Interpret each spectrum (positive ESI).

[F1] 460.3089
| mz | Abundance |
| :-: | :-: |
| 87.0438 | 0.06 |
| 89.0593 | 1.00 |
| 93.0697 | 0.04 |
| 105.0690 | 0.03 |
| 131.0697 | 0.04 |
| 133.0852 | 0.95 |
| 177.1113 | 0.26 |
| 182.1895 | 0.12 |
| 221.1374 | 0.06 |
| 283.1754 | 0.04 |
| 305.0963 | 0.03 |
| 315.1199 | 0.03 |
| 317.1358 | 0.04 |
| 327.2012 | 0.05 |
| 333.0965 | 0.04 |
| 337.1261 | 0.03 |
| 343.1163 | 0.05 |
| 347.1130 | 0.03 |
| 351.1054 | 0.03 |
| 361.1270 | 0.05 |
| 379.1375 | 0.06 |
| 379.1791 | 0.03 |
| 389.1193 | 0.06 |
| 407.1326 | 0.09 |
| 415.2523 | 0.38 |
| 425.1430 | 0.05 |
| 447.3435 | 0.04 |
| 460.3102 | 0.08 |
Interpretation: Tentatively PEG-10EO, CCOCCOCCOCCOCCOCCOCCOCCOCCOCCO (C20H42O10, [M+NH4]+). Class: Organooxygen compounds. Elutes at 3.7 min.
Peak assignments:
  m/z 87.0438 C4H7O2+
  m/z 89.0593 C4H9O2+
  m/z 93.0697 C7H9+
  m/z 133.0852 C6H13O3+
  m/z 177.1113 C8H17O4+
  m/z 182.1895 C12H24N+
  m/z 221.1374 C10H21O5+
  m/z 415.2523 C18H39O10+ (C2H7N lost)
  m/z 460.3102 C20H46NO10+ (precursor)
Candidates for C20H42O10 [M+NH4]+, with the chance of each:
  PEG-10EO, CCOCCOCCOCCOCCOCCOCCOCCOCCOCCO (0.51)
  not listed (0.49)

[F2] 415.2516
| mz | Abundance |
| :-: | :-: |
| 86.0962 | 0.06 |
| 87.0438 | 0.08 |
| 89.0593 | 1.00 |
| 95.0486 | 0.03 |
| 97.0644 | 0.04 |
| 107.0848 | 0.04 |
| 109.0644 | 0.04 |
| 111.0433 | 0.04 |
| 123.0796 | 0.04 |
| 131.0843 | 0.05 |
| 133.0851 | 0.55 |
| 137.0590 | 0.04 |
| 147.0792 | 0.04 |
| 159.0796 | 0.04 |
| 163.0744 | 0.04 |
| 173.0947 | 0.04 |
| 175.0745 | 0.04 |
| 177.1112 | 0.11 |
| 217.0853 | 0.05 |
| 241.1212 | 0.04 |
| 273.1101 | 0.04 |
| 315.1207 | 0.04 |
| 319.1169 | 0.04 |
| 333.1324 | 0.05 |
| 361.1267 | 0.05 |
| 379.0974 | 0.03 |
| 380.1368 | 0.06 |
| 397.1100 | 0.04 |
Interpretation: Likely Nonaethylene glycol, OCCOCCOCCOCCOCCOCCOCCOCCOCCO (C18H38O10, [M+H]+). Class: Organooxygen compounds. Elutes at 3.7 min.
Peak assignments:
  m/z 87.0438 C4H7O2+
  m/z 89.0593 C4H9O2+
  m/z 109.0644 C7H9O+
  m/z 123.0796 C8H11O+
  m/z 131.0843 C10H11+
  m/z 133.0851 C6H13O3+
  m/z 137.0590 C8H9O2+
  m/z 147.0792 C10H11O+
  m/z 163.0744 C10H11O2+
  m/z 173.0947 C12H13O+
  m/z 177.1112 C8H17O4+
  m/z 217.0853 C13H13O3+ (C5H26O7 lost)
Candidates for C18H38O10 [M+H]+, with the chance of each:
  Nonaethylene glycol, OCCOCCOCCOCCOCCOCCOCCOCCOCCO (0.84)
  not listed (0.16)

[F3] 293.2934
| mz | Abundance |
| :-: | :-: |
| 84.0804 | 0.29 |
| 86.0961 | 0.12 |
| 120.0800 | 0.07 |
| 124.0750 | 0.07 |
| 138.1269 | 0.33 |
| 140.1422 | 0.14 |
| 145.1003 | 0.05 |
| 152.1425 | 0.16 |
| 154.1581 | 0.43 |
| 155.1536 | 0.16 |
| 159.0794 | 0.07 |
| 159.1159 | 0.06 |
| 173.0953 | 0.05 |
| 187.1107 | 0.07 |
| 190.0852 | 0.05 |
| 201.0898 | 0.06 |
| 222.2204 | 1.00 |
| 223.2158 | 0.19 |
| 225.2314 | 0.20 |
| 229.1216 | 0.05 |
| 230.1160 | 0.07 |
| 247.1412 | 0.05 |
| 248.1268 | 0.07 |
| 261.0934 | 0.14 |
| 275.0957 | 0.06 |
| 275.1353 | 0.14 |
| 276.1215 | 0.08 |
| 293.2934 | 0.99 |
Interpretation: Best ion formula, uncertain: C19H37N2+. Elutes at 3.7 min.
Peak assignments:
  m/z 84.0804 C5H10N+
  m/z 86.0961 C5H12N+
  m/z 120.0800 C8H10N+ (C11H27N lost)
  m/z 138.1269 C9H16N+ (C10H21N lost)
  m/z 140.1422 C9H18N+ (C10H19N lost)
  m/z 145.1003 C11H13+ (C8H24N2 lost)
  m/z 152.1425 C10H18N+ (C9H19N lost)
  m/z 154.1581 C10H20N+ (C9H17N lost)
  m/z 155.1536 C9H19N2+ (C10H18 lost)
  m/z 159.1159 C12H15+ (C7H22N2 lost)
  m/z 222.2204 C15H28N+ (C4H9N lost)
  m/z 223.2158 C14H27N2+ (C5H10 lost)
  m/z 225.2314 C14H29N2+ (C5H8 lost)
  m/z 293.2934 C19H37N2+ (precursor)

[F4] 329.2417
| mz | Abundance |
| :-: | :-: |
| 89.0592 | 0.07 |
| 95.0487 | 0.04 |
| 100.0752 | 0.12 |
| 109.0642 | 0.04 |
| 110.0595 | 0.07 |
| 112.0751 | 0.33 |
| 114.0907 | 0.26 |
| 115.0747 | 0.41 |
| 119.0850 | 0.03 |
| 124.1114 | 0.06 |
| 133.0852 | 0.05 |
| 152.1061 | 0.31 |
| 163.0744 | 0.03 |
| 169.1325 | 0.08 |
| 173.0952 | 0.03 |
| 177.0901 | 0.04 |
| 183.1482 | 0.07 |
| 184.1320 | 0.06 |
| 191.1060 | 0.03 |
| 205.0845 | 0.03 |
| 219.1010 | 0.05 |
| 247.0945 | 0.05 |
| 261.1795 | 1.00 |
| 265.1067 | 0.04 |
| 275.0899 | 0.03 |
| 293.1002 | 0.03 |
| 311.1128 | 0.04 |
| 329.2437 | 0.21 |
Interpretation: Best ion formula, uncertain: C17H33N2O4+. Elutes at 3.7 min.
Peak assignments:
  m/z 100.0752 C5H10NO+
  m/z 110.0595 C6H8NO+
  m/z 112.0751 C6H10NO+
  m/z 114.0907 C6H12NO+
  m/z 115.0747 C6H11O2+
  m/z 124.1114 C8H14N+
  m/z 152.1061 C9H14NO+ (C8H19NO3 lost)
  m/z 169.1325 C9H17N2O+ (C8H16O3 lost)
  m/z 183.1482 C10H19N2O+ (C7H14O3 lost)
  m/z 184.1320 C10H18NO2+ (C7H15NO2 lost)
  m/z 261.1795 C12H25N2O4+ (C5H8 lost)
  m/z 329.2437 C17H33N2O4+ (precursor)

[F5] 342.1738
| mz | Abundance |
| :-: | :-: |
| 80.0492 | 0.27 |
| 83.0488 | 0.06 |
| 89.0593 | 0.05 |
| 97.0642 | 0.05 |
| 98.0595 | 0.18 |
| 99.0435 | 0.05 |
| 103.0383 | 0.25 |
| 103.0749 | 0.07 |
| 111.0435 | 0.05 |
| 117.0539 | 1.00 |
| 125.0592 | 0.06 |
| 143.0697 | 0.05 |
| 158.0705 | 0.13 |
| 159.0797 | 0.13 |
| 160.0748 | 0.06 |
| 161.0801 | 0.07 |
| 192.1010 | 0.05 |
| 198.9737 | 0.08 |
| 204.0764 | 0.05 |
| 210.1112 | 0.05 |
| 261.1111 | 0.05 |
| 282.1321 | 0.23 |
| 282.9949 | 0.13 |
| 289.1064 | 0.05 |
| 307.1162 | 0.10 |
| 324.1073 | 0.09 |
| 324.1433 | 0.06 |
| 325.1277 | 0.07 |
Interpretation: Best ion formula, uncertain: C13H28NO9+. Elutes at 3.7 min.
Peak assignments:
  m/z 83.0488 C5H7O+
  m/z 89.0593 C4H9O2+
  m/z 97.0642 C6H9O+
  m/z 99.0435 C5H7O2+
  m/z 103.0383 C4H7O3+
  m/z 103.0749 C5H11O2+
  m/z 111.0435 C6H7O2+
  m/z 117.0539 C5H9O3+
  m/z 125.0592 C7H9O2+
  m/z 143.0697 C7H11O3+ (C6H17NO6 lost)
  m/z 159.0797 C11H11O+ (C2H17NO8 lost)
  m/z 160.0748 C10H10NO+ (C3H18O8 lost)
  m/z 161.0801 C7H13O4+ (C6H15NO5 lost)
  m/z 192.1010 C11H14NO2+ (C2H14O7 lost)
  m/z 210.1112 C11H16NO3+ (C2H12O6 lost)

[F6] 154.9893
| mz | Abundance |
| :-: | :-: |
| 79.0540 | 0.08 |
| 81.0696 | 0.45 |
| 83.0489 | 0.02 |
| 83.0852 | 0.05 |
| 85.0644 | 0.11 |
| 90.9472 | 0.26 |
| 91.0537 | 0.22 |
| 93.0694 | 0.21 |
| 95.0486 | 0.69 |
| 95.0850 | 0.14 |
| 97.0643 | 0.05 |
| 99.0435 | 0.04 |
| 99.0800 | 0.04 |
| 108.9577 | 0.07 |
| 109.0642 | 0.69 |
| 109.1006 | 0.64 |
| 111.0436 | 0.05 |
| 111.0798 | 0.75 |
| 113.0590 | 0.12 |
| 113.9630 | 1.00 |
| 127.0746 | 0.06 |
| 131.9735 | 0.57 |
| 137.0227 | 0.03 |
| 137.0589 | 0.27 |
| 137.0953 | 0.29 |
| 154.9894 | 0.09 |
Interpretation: Likely iron adduct ion: FeC4H7N2O+. Elutes at 3.8 min.

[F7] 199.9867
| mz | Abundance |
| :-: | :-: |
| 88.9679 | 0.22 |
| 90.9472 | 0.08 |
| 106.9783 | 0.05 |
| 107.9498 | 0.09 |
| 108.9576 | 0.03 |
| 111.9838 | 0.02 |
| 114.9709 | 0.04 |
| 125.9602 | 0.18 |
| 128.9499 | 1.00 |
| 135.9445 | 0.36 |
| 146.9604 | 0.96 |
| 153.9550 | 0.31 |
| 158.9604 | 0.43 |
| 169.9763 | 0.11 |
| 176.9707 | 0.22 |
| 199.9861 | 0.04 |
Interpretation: Likely inorganic or metal-containing ion. Elutes at 3.8 min.

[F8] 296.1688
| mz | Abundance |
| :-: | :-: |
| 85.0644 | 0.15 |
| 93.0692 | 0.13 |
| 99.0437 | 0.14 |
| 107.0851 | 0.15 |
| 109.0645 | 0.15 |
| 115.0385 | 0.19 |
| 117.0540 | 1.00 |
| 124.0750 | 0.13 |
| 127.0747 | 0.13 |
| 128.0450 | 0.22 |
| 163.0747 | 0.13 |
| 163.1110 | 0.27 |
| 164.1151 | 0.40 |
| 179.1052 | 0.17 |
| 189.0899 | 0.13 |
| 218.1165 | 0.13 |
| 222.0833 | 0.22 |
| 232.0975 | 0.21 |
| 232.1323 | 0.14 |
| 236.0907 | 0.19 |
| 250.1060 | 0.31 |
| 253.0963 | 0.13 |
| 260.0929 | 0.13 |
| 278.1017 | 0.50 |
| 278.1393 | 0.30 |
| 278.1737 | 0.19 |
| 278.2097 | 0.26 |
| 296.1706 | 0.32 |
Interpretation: By mass alone: 163.1110 C11H15O+, 127.0747 C7H11O2+, 124.0750 C7H10NO+, 117.0540 C5H9O3+, 109.0645 C7H9O+, 107.0851 C8H11+, 99.0437 C5H7O2+, 93.0692 C7H9+, 85.0644 C5H9O+. No formula scored well. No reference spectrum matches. Elutes at 3.8 min.

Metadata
Source given for the study: environmental samples
Acquired on: Q Exactive
Sample: setting: BEAST 2018 mesocosm experiment; bloom: 3; material: seawater dissolved organic matter; extract: PPL solid-phase extraction
Dataset: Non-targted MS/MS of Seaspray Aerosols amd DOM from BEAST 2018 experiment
